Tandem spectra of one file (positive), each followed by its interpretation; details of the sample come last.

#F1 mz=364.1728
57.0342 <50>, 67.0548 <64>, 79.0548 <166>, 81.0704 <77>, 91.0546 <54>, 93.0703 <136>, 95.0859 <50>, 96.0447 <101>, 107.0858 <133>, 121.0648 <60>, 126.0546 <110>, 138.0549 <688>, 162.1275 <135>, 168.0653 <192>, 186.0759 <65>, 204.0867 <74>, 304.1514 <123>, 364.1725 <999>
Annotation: Ion formula probably C17H27NNaO6+. This ion alone may not settle the call. Elutes at 2.7 min.
Peak assignments: 57.0342 C3H5O+; 67.0548 C5H7+; 79.0548 C6H7+; 81.0704 C6H9+; 91.0546 C7H7+; 93.0703 C7H9+; 95.0859 C7H11+; 96.0447 C5H6NO+; 107.0858 C8H11+; 121.0648 C8H9O+; 126.0546 C6H8NO2+; 138.0549 C7H8NO2+; 162.1275 C11H16N+; 168.0653 C8H10NO3+; 186.0759 C8H12NO4+; 204.0867 C8H14NO5+; 304.1514 C15H23NNaO4+; 364.1725 C17H27NNaO6+ precursor

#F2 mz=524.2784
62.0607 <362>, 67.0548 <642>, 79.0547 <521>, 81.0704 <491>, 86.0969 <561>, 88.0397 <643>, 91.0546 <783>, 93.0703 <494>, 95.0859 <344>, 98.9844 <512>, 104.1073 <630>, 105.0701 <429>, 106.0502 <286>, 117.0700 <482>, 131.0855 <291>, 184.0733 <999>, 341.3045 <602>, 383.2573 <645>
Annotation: Ranked ion formulas (unconfirmed): C27H43NO7P+ (score 0.22, explains 100%). Fragments with one fitting formula: 131.0855 C10H11+, 117.0700 C9H9+, 106.0502 C3H8NO3+, 105.0701 C8H9+, 104.1073 C5H14NO+, 95.0859 C7H11+, 93.0703 C7H9+, 91.0546 C7H7+, 88.0397 C3H6NO2+, 86.0969 C5H12N+, 81.0704 C6H9+, 79.0547 C6H7+, 67.0548 C5H7+, 62.0607 C2H8NO+. Elutes at 2.7 min.

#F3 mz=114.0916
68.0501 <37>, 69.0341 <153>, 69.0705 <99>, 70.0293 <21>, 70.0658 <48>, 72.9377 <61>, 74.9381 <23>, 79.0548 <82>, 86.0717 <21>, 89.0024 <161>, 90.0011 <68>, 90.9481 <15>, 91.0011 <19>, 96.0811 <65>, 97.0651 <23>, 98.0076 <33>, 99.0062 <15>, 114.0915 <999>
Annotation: Ion C6H12NO+, likely [M+H]+ of C6H11NO; structure open. Elutes at 2.7 min.
Peak assignments: 68.0501 C4H6N+; 69.0341 C4H5O+; 69.0705 C5H9+; 70.0293 C3H4NO+; 70.0658 C4H8N+; 79.0548 C6H7+; 96.0811 C6H10N+; 97.0651 C6H9O+; 114.0915 C6H12NO+ precursor
Chance of each structure: Caprolactam, OC1=NCCCCC1 as [M+H]+, p=43%; Aminocaproic acid, NCCCCCC(=O)O as [M+H-H2O]+, p=5%; something else, p=52%

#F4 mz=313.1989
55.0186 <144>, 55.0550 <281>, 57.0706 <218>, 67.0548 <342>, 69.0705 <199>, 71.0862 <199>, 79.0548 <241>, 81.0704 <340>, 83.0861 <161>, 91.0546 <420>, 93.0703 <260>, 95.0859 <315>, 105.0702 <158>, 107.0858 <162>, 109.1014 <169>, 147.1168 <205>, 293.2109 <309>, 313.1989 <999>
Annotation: Fragments with one fitting formula: 147.1168 C11H15+, 109.1014 C8H13+, 107.0858 C8H11+, 105.0702 C8H9+, 95.0859 C7H11+, 93.0703 C7H9+, 91.0546 C7H7+, 83.0861 C6H11+, 81.0704 C6H9+, 79.0548 C6H7+, 71.0862 C5H11+, 69.0705 C5H9+, 67.0548 C5H7+, 57.0706 C4H9+, 55.0550 C4H7+, 55.0186 C3H3O+. Elutes at 2.6 min.

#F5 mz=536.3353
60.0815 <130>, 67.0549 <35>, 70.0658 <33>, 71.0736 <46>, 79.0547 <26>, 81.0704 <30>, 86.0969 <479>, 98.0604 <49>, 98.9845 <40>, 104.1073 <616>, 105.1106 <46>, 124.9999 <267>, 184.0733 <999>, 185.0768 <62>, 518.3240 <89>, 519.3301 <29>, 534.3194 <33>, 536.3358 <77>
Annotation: Ion C26H51NO8P+, likely [M+H]+ of C26H50NO8P; structure open. Class: Glycerophospholipids. Elutes at 2.7 min.
Peak assignments: 60.0815 C3H10N+; 86.0969 C5H12N+; 98.0604 C5H8NO+; 104.1073 C5H14NO+; 124.9999 C2H6O4P+; 184.0733 C5H15NO4P+; 518.3240 C26H49NO7P+; 536.3358 C26H51NO8P+ precursor

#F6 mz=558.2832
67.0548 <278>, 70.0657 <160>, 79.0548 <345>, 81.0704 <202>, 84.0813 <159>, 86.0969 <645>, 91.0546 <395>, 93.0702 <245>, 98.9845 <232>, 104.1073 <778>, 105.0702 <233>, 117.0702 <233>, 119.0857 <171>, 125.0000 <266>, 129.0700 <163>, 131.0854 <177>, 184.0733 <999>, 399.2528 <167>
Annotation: Ranked ion formulas (unconfirmed): C27H45NO9P+ (score 0.60, explains 100%). The first would be C27H44NO9P as [M+H]+. If C27H45NO9P+: fragments: 184.0733 C5H15NO4P+, 131.0854 C10H11+, 129.0700 C10H9+, 125.0000 C2H6O4P+, 119.0857 C9H11+, 117.0702 C9H9+, 105.0702 C8H9+, 104.1073 C5H14NO+, 98.9845 H4O4P+, 93.0702 C7H9+, 91.0546 C7H7+, 86.0969 C5H12N+, 84.0813 C5H10N+, 81.0704 C6H9+, 79.0548 C6H7+, 70.0657 C4H8N+, 67.0548 C5H7+. Elutes at 2.6 min.

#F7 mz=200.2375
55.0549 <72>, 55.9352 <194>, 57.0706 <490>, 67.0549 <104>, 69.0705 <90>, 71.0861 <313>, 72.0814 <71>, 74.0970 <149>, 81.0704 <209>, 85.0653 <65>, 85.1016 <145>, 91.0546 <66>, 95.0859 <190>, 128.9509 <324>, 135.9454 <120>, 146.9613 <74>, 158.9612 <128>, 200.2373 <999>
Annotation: Ion formula probably C13H30N+. Elutes at 2.7 min.

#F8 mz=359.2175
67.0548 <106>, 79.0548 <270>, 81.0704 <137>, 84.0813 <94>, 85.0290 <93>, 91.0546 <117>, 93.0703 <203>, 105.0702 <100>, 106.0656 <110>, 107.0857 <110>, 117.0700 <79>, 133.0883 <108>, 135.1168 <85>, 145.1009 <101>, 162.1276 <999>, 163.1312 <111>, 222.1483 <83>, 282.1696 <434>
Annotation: Ion formula probably C17H31N2O6+. A better scan would help confirm this. Elutes at 2.7 min.
Peak assignments: 67.0548 C5H7+; 79.0548 C6H7+; 81.0704 C6H9+; 84.0813 C5H10N+; 85.0290 C4H5O2+; 91.0546 C7H7+; 93.0703 C7H9+; 105.0702 C8H9+; 106.0656 C7H8N+; 107.0857 C8H11+; 117.0700 C9H9+; 133.0883 C9H11N+•; 135.1168 C10H15+; 145.1009 C11H13+; 162.1276 C11H16N+; 282.1696 C15H24NO4+

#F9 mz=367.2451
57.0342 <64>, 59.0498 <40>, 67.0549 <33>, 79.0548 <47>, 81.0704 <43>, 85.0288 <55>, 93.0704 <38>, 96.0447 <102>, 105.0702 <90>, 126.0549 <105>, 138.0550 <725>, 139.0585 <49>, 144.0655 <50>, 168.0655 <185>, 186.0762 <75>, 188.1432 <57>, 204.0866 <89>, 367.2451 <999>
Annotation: Ion C19H36NaO5+, likely [M+Na]+ of C19H36O5; structure open. Some main peaks are unassigned, so the spectrum may be mixed. Elutes at 2.7 min.

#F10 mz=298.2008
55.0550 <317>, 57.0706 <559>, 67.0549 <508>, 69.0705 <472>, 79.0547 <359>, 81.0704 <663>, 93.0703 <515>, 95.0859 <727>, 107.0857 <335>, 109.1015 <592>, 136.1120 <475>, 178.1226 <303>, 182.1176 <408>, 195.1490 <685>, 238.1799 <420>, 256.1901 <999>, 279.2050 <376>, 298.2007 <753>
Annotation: Ion formula C16H28NO4+; adduct and structure open. Elutes at 2.7 min.
Peak assignments: 55.0550 C4H7+; 57.0706 C4H9+; 67.0549 C5H7+; 69.0705 C5H9+; 79.0547 C6H7+; 81.0704 C6H9+; 93.0703 C7H9+; 95.0859 C7H11+; 107.0857 C8H11+; 109.1015 C8H13+; 136.1120 C9H14N+; 178.1226 C11H16NO+; 182.1176 C10H16NO2+; 238.1799 C14H24NO2+; 298.2007 C16H28NO4+ precursor

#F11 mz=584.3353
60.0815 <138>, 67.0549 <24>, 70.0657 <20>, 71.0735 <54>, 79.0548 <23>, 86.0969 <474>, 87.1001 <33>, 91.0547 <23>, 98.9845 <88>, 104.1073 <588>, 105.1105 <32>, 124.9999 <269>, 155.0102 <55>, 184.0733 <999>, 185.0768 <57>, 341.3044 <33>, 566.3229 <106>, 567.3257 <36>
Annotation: Tentatively the lipid LPC 22:6;O (C30H50NO8P, [M+H]+). Elutes at 2.7 min.
Peak assignments: 60.0815 C3H10N+; 86.0969 C5H12N+; 98.9845 H4O4P+; 104.1073 C5H14NO+; 124.9999 C2H6O4P+; 155.0102 C3H8O5P+; 184.0733 C5H15NO4P+; 566.3229 C30H49NO7P+

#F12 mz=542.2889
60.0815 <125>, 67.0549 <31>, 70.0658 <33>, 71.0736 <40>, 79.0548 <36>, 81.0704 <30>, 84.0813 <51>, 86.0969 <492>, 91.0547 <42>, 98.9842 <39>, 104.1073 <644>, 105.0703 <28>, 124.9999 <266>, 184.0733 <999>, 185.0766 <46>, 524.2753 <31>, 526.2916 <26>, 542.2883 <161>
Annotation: Fragments with one fitting formula: 104.1073 C5H14NO+, 86.0969 C5H12N+, 84.0813 C5H10N+, 60.0815 C3H10N+. Elutes at 2.6 min.

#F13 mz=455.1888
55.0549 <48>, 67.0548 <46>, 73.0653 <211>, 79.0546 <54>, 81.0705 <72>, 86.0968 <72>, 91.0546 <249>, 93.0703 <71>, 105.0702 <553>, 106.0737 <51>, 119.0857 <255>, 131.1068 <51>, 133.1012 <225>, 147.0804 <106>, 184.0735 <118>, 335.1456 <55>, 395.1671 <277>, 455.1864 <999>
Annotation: Fragments with one fitting formula: 133.1012 C10H13+, 119.0857 C9H11+, 105.0702 C8H9+, 93.0703 C7H9+, 91.0546 C7H7+, 86.0968 C5H12N+, 81.0705 C6H9+, 79.0546 C6H7+, 73.0653 C4H9O+, 67.0548 C5H7+, 55.0549 C4H7+. Elutes at 2.7 min.

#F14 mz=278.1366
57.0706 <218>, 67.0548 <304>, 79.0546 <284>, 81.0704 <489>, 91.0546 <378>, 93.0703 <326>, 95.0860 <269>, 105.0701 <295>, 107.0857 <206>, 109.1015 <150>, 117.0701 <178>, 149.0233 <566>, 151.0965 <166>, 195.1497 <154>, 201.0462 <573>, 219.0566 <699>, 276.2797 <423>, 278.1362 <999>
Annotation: Fragments with one fitting formula: 109.1015 C8H13+, 107.0857 C8H11+, 105.0701 C8H9+, 95.0860 C7H11+, 93.0703 C7H9+, 91.0546 C7H7+, 81.0704 C6H9+, 79.0546 C6H7+, 67.0548 C5H7+, 57.0706 C4H9+. Elutes at 2.6 min.

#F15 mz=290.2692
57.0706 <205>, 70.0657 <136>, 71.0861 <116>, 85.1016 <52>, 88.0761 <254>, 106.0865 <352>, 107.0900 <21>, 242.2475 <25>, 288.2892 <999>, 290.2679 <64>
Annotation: Ion formula C16H36NO3+; adduct and structure open. Elutes at 2.6 min.
Peak assignments: 57.0706 C4H9+; 70.0657 C4H8N+; 71.0861 C5H11+; 85.1016 C6H13+; 88.0761 C4H10NO+; 106.0865 C4H12NO2+; 290.2679 C16H36NO3+ precursor
Chance of each structure for C16H36NO3 [M]+: dodecyl-hydroxy-bis(2-hydroxyethyl)azanium, CCCCCCCCCCCC[N+](O)(CCO)CCO, p=11%; something else, p=89%

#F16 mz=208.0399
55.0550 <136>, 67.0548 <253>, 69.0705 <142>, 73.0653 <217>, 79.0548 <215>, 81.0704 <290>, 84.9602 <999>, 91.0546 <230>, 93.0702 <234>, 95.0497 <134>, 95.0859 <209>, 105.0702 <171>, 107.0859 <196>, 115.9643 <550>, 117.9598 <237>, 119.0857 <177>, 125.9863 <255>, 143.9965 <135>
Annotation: Fragments with one fitting formula: 73.0653 C4H9O+, 55.0550 C4H7+. Elutes at 2.6 min.

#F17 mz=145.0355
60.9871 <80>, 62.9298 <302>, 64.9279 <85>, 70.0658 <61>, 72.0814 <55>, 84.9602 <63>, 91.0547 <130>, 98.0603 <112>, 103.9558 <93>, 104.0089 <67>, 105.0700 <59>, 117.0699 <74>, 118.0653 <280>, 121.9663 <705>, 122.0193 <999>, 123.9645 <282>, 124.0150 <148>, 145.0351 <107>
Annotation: No annotation. Elutes at 2.6 min.

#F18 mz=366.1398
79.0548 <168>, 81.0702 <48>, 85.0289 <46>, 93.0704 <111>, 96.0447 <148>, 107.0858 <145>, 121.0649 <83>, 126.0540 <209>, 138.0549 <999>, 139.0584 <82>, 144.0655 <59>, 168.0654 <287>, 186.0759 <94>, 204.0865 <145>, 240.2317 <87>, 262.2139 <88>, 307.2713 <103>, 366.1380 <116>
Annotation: Likely Gal.beta.1-4GlcNAc, CC(=O)NC1C(O)OC(CO)C(OC2OC(CO)C(O)C(O)C2O)C1O or a close isomer (C14H25NO11, [M+H-H2O]+). Class: Organooxygen compounds. Elutes at 2.6 min.
Peak assignments: 79.0548 C6H7+; 81.0702 C6H9+; 85.0289 C4H5O2+; 93.0704 C7H9+; 96.0447 C5H6NO+; 107.0858 C8H11+; 121.0649 C8H9O+; 138.0549 C7H8NO2+; 144.0655 C6H10NO3+; 168.0654 C8H10NO3+; 186.0759 C8H12NO4+; 204.0865 C8H14NO5+; 366.1380 C14H24NO10+ precursor
Chance of each structure for C14H25NO11 [M+H-H2O]+: Gal.beta.1-4GlcNAc, CC(=O)NC1C(O)OC(CO)C(OC2OC(CO)C(O)C(O)C2O)C1O, p=30%; Glycan Lacto-N-biose, CC(=O)NC1C(O)OC(CO)C(O)C1OC1OC(CO)C(O)C(O)C1O, p=6%; something else, p=64%

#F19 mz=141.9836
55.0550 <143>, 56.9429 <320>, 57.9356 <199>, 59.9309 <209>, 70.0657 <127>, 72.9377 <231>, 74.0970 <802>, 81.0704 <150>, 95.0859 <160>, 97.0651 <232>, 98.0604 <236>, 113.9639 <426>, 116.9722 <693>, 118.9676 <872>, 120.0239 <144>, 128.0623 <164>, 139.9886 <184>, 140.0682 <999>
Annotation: Reads as inorganic or metal-containing ion. A better scan would help confirm this. Elutes at 2.6 min.

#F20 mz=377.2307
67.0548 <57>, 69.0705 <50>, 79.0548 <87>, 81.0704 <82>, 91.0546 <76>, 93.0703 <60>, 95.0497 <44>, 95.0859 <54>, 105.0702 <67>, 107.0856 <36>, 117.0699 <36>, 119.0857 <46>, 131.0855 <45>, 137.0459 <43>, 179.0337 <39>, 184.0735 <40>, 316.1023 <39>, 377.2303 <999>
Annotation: Fragments with one fitting formula: 131.0855 C10H11+, 119.0857 C9H11+, 117.0699 C9H9+, 107.0856 C8H11+, 105.0702 C8H9+, 95.0859 C7H11+, 95.0497 C6H7O+, 93.0703 C7H9+, 91.0546 C7H7+, 81.0704 C6H9+, 79.0548 C6H7+, 69.0705 C5H9+, 67.0548 C5H7+. Elutes at 2.6 min.

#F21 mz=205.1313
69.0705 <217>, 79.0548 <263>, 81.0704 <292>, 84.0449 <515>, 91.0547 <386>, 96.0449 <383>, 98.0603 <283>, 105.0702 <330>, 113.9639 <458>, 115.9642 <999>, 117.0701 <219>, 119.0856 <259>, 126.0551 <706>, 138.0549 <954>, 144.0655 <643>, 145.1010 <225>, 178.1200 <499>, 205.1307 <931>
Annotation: Ion formula C10H18N2NaO+; adduct and structure open. This ion alone may not settle the call. Elutes at 2.7 min.
Peak assignments: 69.0705 C5H9+; 79.0548 C6H7+; 81.0704 C6H9+; 84.0449 C4H6NO+; 91.0547 C7H7+; 96.0449 C5H6NO+; 98.0603 C5H8NO+; 105.0702 C8H9+; 117.0701 C9H9+; 119.0856 C9H11+; 178.1200 C9H17NNaO+; 205.1307 C10H18N2NaO+ precursor

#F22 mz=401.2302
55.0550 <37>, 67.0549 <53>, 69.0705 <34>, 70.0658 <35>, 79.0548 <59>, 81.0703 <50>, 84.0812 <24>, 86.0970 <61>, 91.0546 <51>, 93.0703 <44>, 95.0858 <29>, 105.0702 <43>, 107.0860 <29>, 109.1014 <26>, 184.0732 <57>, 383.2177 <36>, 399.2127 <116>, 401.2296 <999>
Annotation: Fragments with one fitting formula: 109.1014 C8H13+, 107.0860 C8H11+, 105.0702 C8H9+, 95.0858 C7H11+, 93.0703 C7H9+, 91.0546 C7H7+, 86.0970 C5H12N+, 84.0812 C5H10N+, 81.0703 C6H9+, 79.0548 C6H7+, 70.0658 C4H8N+, 69.0705 C5H9+, 67.0549 C5H7+, 55.0550 C4H7+. Elutes at 2.6 min.

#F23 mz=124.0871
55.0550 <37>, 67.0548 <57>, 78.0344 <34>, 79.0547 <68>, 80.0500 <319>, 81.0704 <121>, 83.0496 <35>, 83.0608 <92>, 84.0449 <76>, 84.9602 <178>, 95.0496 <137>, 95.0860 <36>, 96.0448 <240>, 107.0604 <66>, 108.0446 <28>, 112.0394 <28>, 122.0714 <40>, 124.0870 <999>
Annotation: Ion C6H10N3+, likely [M+H]+ of C6H9N3; structure open. Elutes at 2.7 min.

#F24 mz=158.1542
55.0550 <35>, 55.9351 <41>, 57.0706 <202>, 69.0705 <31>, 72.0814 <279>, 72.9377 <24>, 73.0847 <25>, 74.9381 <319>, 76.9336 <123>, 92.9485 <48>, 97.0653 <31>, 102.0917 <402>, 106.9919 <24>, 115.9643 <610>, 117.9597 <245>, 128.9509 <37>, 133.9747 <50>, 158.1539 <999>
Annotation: Ion formula C9H20NO+; adduct and structure open. A better scan would help confirm this. Elutes at 2.6 min.

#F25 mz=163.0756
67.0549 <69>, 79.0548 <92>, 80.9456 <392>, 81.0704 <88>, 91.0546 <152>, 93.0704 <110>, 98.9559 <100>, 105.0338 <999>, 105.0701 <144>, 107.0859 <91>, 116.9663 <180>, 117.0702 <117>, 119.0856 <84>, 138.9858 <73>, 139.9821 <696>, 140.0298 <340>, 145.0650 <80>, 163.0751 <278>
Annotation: Ion formula C10H11O2+; adduct and structure open. Elutes at 2.6 min.

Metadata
Organism: Mus musculus
Acquired on: Q Exactive
Study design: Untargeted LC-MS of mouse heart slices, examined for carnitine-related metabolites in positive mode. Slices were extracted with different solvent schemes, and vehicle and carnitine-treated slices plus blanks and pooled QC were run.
Material: heart slices
Method: C8 column, positive mode, Q Exactive
Latitude and longitude as deposited: 35.19 N, 97.44 W
Extract: methanol-water (1:1)
Data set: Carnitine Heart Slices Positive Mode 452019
